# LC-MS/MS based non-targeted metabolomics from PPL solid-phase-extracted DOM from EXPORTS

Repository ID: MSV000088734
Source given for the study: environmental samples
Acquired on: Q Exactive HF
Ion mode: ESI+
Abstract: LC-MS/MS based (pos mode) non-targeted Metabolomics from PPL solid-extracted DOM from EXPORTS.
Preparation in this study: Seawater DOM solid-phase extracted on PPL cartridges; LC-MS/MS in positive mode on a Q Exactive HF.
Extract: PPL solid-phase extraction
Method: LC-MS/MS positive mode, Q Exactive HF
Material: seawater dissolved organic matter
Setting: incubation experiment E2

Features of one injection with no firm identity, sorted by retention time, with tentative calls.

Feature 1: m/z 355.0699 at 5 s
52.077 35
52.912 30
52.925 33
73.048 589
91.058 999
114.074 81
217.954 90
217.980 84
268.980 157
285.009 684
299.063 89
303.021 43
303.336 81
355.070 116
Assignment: Likely siloxane background ion. Confidence 0.95.

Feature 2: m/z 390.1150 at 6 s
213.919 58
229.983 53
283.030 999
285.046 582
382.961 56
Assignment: No confident formula. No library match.

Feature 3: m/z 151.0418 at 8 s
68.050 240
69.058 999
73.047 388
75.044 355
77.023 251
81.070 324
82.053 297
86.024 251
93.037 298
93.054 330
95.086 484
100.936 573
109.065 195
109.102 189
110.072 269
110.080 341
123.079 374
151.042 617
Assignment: Fragments with one fitting formula: 77.023 C2H5O3+, 75.044 C3H7O2+. No confident formula. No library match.
